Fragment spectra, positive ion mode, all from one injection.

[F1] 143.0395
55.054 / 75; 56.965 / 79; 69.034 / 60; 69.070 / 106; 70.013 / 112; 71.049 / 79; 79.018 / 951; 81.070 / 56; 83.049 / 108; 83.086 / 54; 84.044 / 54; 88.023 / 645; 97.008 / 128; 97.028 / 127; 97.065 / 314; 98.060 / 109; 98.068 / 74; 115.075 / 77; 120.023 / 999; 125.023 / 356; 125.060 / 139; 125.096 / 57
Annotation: Low-mass fragments fit 98.060 C5H8NO+, 97.065 C6H9O+, 84.044 C4H6NO+, 83.049 C5H7O+, 81.070 C6H9+, 71.049 C4H7O+, 69.070 C5H9+, 69.034 C4H5O+. tR 40 s.

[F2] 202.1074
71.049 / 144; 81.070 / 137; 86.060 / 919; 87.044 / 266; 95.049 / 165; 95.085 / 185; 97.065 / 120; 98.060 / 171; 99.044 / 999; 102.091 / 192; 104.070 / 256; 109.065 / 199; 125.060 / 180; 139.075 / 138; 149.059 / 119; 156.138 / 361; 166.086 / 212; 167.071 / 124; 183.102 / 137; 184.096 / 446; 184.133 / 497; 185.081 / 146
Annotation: Likely 4-(4-oxopentanoylamino)butanoic acid, CC(=O)CCC(=O)NCCCC(=O)O (C9H15NO4, [M+H]+). (p = 0.72). tR 40 s.
Possible structures for C9H15NO4 [M+H]+ (probability): 4-(4-oxopentanoylamino)butanoic acid, CC(=O)CCC(=O)NCCCC(=O)O 72%; other 28%
Peak formulas, by exact mass: 185.081 C9H13O4+; 184.096 C9H14NO3+; 167.071 C9H11O3+; 166.086 C9H12NO2+; 149.059 C9H9O2+; 139.075 C8H11O2+; 125.060 C7H9O2+; 109.065 C7H9O+; 104.070 C4H10NO2+ (piece *NCCCC(=O)O); 102.091 C5H12NO+; 99.044 C5H7O2+ (piece *C(=O)CCC(C)=O); 98.060 C5H8NO+; 97.065 C6H9O+; 95.085 C7H11+; 95.049 C6H7O+; 87.044 C4H7O2+ (piece *CCCC(=O)O); 86.060 C4H8NO+; 81.070 C6H9+; 71.049 C4H7O+ (piece *CCC(C)=O)

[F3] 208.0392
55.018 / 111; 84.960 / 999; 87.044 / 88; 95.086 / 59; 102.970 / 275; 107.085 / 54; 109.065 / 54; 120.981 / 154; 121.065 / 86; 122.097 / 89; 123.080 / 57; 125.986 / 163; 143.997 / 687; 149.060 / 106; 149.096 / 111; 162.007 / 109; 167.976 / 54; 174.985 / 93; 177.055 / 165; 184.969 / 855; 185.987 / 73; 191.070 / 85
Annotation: Low-mass fragments fit 87.044 C4H7O2+, 55.018 C3H3O+. tR 38 s.

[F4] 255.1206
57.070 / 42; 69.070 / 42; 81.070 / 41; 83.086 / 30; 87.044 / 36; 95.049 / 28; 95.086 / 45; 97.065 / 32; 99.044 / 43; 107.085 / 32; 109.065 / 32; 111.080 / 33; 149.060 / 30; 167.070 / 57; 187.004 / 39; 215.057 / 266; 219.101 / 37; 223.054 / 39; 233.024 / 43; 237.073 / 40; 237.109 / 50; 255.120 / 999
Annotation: Tentative composition C11H20NaO5+. A better scan would help confirm this. (p = 0.74). tR 41 s.
Peak formulas, by exact mass: 255.120 precursor; 237.109 C11H18NaO4+; 167.070 C9H11O3+; 149.060 C9H9O2+; 111.080 C7H11O+; 109.065 C7H9O+; 107.085 C8H11+; 99.044 C5H7O2+; 97.065 C6H9O+; 95.086 C7H11+; 95.049 C6H7O+; 87.044 C4H7O2+; 83.086 C6H11+; 81.070 C6H9+; 69.070 C5H9+; 57.070 C4H9+

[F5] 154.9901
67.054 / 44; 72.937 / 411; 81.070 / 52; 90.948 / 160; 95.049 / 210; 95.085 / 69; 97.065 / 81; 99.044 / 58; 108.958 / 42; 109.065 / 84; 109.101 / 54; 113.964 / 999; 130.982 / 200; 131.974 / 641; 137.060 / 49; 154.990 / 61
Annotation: Likely iron adduct ion: FeC4H7N2O+. (p = 0.89). tR 36 s.

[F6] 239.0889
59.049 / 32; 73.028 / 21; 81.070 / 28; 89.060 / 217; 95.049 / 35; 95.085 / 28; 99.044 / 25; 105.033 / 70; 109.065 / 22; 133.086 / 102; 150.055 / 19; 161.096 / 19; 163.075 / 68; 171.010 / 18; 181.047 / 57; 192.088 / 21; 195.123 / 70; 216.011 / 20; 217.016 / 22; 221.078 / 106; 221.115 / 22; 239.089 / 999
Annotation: Ion C10H16NaO5+, likely [M+Na]+ of C10H16O5; structure open. A better scan would help confirm this. (p = 0.81). tR 36 s.
Peak formulas, by exact mass: 239.089 precursor; 221.078 C10H14NaO4+; 181.047 C7H10NaO4+; 163.075 C10H11O2+; 133.086 C6H13O3+; 109.065 C7H9O+; 105.033 C7H5O+; 99.044 C5H7O2+; 95.085 C7H11+; 95.049 C6H7O+; 89.060 C4H9O2+; 81.070 C6H9+; 73.028 C3H5O2+; 59.049 C3H7O+

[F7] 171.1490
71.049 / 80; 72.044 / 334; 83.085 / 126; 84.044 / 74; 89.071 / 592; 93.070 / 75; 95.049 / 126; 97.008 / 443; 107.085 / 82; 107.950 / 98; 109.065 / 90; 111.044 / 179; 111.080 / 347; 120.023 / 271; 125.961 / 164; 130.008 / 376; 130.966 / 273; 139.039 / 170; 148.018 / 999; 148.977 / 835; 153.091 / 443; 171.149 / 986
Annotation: The ion is C9H19N2O+. A better scan would help confirm this. Much of the strong signal is not assigned to this ion. tR 39 s.

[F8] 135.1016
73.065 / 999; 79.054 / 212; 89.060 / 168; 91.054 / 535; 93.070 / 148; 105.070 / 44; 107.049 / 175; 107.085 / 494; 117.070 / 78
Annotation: Ion C6H15O3+, likely [M+H]+ of C6H14O3; structure open. tR 44 s.

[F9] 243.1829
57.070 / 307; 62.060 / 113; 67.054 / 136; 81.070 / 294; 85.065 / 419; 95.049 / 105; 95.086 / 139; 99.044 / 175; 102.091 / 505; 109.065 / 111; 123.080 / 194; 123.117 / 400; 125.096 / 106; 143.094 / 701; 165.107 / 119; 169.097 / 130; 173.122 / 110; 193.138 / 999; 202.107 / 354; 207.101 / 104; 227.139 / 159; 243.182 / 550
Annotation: Low-mass fragments fit 169.097 C8H13N2O2+, 123.117 C9H15+, 102.091 C5H12NO+, 95.086 C7H11+, 81.070 C6H9+, 67.054 C5H7+, 62.060 C2H8NO+, 57.070 C4H9+. tR 34 s.

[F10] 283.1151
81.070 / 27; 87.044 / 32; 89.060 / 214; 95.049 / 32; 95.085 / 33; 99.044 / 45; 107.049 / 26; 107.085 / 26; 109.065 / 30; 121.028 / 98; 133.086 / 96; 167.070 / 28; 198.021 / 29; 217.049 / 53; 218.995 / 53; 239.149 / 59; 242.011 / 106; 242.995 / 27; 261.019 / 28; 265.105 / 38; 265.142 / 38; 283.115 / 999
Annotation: Tentative composition C12H20NaO6+. (p = 0.74). tR 42 s.
Possible structures for C12H20O6 [M+Na]+ (probability): CC1(C)OC2C(O)C3OC(C)(C)OC3C(O)C2O1 10%; CC1(C)OCC(C2OC3OC(C)(C)OC3C2O)O1 5%; CC1(C)OC2C(O)C(O)C3OC(C)(C)OC3C2O1 5%; other 80%
Peak formulas, by exact mass: 283.115 precursor; 265.105 C12H18NaO5+; 167.070 C9H11O3+; 133.086 C6H13O3+; 121.028 C7H5O2+; 109.065 C7H9O+; 107.085 C8H11+; 107.049 C7H7O+; 99.044 C5H7O2+; 95.085 C7H11+; 95.049 C6H7O+; 89.060 C4H9O2+; 87.044 C4H7O2+; 81.070 C6H9+

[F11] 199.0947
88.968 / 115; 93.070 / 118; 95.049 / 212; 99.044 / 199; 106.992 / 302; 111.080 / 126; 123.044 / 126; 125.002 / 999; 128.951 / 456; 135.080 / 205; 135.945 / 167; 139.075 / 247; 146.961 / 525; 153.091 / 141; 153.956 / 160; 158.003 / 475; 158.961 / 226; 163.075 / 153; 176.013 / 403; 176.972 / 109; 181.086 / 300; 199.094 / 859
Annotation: Low-mass fragments fit 135.080 C9H11O+, 123.044 C7H7O2+, 111.080 C7H11O+, 99.044 C5H7O2+, 95.049 C6H7O+, 93.070 C7H9+. tR 37 s.

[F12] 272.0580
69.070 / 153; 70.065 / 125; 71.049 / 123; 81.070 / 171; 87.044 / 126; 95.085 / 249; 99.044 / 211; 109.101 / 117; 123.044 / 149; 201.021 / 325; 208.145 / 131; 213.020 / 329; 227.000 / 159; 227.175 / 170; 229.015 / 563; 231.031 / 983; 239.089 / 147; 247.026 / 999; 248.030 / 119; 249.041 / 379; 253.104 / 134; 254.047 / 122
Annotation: Likely iron adduct ion: FeC10H18NO4+. (p = 0.56). tR 38 s.

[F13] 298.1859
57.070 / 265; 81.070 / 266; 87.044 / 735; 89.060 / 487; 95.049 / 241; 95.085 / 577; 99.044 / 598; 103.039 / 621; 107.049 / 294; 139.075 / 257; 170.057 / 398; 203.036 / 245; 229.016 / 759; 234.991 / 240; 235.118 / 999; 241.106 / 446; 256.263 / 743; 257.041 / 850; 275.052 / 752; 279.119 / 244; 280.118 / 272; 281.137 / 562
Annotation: Ion C12H28NO7+, likely [M+NH4]+ of C12H24O7; structure open. A better scan would help confirm this. (p = 0.91). tR 44 s.
Possible structures for C12H24O7 [M+NH4]+ (probability): CCOC(=O)COCCOCCOCCOCCO 43%; other 57%
Peak formulas, by exact mass: 235.118 C10H19O6+; 139.075 C8H11O2+; 107.049 C7H7O+; 103.039 C4H7O3+; 99.044 C5H7O2+; 95.085 C7H11+; 95.049 C6H7O+; 89.060 C4H9O2+; 87.044 C4H7O2+; 81.070 C6H9+; 57.070 C4H9+

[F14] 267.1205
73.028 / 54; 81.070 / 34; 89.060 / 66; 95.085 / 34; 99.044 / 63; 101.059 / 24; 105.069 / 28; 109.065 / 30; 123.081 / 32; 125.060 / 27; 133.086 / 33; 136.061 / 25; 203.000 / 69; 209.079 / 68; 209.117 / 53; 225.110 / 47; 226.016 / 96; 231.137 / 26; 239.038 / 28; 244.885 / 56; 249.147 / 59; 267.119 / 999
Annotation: Tentative composition C12H20NaO5+. A better scan would help confirm this. (p = 0.71). tR 38 s.
Peak formulas, by exact mass: 267.119 precursor; 225.110 C10H18NaO4+; 209.117 C12H17O3+; 209.079 C9H14NaO4+; 133.086 C6H13O3+; 125.060 C7H9O2+; 123.081 C8H11O+; 109.065 C7H9O+; 105.069 C8H9+; 101.059 C5H9O2+; 99.044 C5H7O2+; 95.085 C7H11+; 89.060 C4H9O2+; 81.070 C6H9+; 73.028 C3H5O2+

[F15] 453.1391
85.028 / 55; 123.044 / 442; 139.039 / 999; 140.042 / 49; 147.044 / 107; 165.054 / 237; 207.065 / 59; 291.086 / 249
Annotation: Tentatively Catechin 7-O-glucopyranoside, OCC1OC(Oc2cc(O)c3c(c2)OC(c2ccc(O)c(O)c2)C(O)C3)C(O)C(O)C1O or a related isomer (C21H24O11, [M+H]+). Likely class: Flavonoids. (p = 0.50). tR 36 s.
Possible structures for C21H24O11 [M+H]+ (probability): Catechin 7-O-glucopyranoside, OCC1OC(Oc2cc(O)c3c(c2)OC(c2ccc(O)c(O)c2)C(O)C3)C(O)C(O)C1O 50%; Catechin-5-O-glucoside, OCC1OC(Oc2cc(O)cc3c2CC(O)C(c2ccc(O)c(O)c2)O3)C(O)C(O)C1O 17%; Catechin 4'-O-glucopyranoside, OCC1OC(Oc2ccc(C3Oc4cc(O)cc(O)c4CC3O)cc2O)C(O)C(O)C1O 7%; Catechin 3'-glucoside, OCC1OC(Oc2cc(C3Oc4cc(O)cc(O)c4CC3O)ccc2O)C(O)C(O)C1O 5%; other 21%
Peak formulas, by exact mass: 291.086 C15H15O6+; 207.065 C11H11O4+; 165.054 C9H9O3+; 147.044 C9H7O2+; 139.039 C7H7O3+; 123.044 C7H7O2+; 85.028 C4H5O2+

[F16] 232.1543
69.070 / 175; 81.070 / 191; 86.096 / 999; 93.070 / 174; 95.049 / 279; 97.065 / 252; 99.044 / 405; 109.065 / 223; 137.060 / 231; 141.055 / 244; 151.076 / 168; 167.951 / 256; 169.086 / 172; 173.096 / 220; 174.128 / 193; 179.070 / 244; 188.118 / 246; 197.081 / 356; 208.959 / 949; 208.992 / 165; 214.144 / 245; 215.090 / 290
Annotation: The ion is C11H22NO4+. A better scan would help confirm this. (p = 0.96). tR 40 s.
Peak formulas, by exact mass: 214.144 C11H20NO3+; 169.086 C9H13O3+; 151.076 C9H11O2+; 137.060 C8H9O2+; 109.065 C7H9O+; 99.044 C5H7O2+; 97.065 C6H9O+; 95.049 C6H7O+; 93.070 C7H9+; 86.096 C5H12N+; 81.070 C6H9+; 69.070 C5H9+

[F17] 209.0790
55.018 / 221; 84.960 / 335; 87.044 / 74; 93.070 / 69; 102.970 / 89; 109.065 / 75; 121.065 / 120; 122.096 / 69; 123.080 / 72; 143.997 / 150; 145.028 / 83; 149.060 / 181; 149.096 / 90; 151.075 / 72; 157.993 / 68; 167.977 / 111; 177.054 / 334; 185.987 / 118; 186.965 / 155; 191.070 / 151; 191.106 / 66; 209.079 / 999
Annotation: Tentative composition C9H14NaO4+. A better scan would help confirm this. tR 42 s.

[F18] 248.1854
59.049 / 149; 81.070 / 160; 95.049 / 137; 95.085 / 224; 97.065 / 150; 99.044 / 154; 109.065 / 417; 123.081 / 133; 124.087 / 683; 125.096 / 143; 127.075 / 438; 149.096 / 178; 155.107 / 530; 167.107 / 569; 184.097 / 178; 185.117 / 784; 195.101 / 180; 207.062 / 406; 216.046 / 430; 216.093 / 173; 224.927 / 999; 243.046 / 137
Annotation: Tentative composition C12H26NO4+. (p = 0.59). tR 38 s.
Peak formulas, by exact mass: 185.117 C10H17O3+; 167.107 C10H15O2+; 155.107 C9H15O2+; 149.096 C10H13O+; 127.075 C7H11O2+; 123.081 C8H11O+; 109.065 C7H9O+; 99.044 C5H7O2+; 97.065 C6H9O+; 95.085 C7H11+; 95.049 C6H7O+; 81.070 C6H9+; 59.049 C3H7O+

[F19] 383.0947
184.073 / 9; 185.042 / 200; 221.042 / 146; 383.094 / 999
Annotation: Ion C15H20NaO10+, likely [M+Na]+ of C15H20O10; structure open. (p = 0.82). tR 44 s.
Possible structures for C15H20O10 [M+Na]+ (probability): Glucosyringic acid, COc1cc(C(=O)O)cc(OC)c1OC1OC(CO)C(O)C(O)C1O 8%; Benzoic acid + 1O, 2MeO, O-Hex, COc1cc(C(=O)OC2OC(CO)C(O)C(O)C2O)cc(OC)c1O 7%; COc1cc(C(=O)O)c(OC)cc1OC1OC(CO)C(O)C(O)C1O (in silico) 7%; COc1cc(C(=O)OC2OC(CO)C(O)C(O)C2O)cc(O)c1OC 7%; other 71%
Peak formulas, by exact mass: 383.094 precursor; 221.042 C9H10NaO5+; 185.042 C6H10NaO5+

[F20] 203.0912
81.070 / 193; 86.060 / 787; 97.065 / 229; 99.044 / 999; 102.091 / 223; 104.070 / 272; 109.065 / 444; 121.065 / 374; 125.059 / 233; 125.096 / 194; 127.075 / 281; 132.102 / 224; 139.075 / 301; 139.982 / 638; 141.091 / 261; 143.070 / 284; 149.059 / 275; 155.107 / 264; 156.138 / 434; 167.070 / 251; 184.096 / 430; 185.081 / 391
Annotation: Mass differences fit H2O to 185.081, 3 H2O to 149.059, C2H4O2 to 143.070, CH2O2 + H2O to 139.075. Low-mass fragments fit 155.107 C9H15O2+, 143.070 C7H11O3+, 141.091 C8H13O2+, 127.075 C7H11O2+, 125.059 C7H9O2+, 109.065 C7H9O+, 99.044 C5H7O2+, 97.065 C6H9O+, 86.060 C4H8NO+, 81.070 C6H9+. tR 39 s.

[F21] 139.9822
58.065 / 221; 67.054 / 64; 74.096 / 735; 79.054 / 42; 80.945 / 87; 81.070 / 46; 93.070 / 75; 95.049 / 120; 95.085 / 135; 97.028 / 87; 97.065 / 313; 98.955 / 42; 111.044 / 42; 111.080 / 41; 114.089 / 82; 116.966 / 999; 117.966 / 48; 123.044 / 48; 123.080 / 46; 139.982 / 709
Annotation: No confident match or formula. tR 45 s.

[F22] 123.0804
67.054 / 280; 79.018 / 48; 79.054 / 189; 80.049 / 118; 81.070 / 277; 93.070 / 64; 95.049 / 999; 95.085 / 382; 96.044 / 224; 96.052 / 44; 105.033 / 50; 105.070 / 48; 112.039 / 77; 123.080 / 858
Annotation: Ion C8H11O+, likely [M+H]+ of C8H10O; structure open. (p = 0.85). tR 34 s.
Peak formulas, by exact mass: 123.080 precursor; 105.070 C8H9+; 95.085 C7H11+; 95.049 C6H7O+; 93.070 C7H9+; 81.070 C6H9+; 79.054 C6H7+; 79.018 C5H3O+; 67.054 C5H7+

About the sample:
Mass spectrometer: Q Exactive
Method: C18 positive ESI Q Exactive Plus
Run type: blank
Data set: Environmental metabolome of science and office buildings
